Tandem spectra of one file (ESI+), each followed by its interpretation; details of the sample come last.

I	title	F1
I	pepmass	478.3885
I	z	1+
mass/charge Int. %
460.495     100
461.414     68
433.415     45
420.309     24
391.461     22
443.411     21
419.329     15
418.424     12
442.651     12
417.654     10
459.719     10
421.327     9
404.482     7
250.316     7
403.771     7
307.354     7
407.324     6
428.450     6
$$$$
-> Ion formula probably C29H52NO4+. It comes off at 67.7 min.

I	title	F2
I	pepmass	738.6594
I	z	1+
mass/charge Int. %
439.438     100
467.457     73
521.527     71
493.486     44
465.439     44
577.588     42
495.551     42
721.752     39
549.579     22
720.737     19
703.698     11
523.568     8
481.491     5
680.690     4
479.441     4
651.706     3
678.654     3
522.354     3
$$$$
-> Ion formula probably C45H88NO6+. It comes off at 67.6 min.
Assigned peaks: 495.551 = C34H71O+ | 521.527 = C35H69O2+

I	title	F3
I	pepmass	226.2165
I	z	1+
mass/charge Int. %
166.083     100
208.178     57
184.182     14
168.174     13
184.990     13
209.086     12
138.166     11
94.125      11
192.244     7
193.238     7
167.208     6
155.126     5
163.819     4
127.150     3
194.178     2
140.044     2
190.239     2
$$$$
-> Composition C14H28NO+; not identified further. A better scan would help confirm this. Some main peaks are unassigned, so the spectrum may be mixed. It comes off at 67.6 min.

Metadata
Organism or sample type: Mus musculus; MERS coronavirus
Acquired on: LTQ Orbitrap Velos
Dose: 5x10^4 pfu
Material: lung
Method: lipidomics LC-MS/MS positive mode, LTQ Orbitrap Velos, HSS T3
Treatment: icMERS-CoV MA1 infection, 5x10^4 pfu
Time: day 7
Strain: C57BL/6J-hDPP4
Dataset: Mouse lung lipidome response to an icMERS coronavirus MM001
Keywords: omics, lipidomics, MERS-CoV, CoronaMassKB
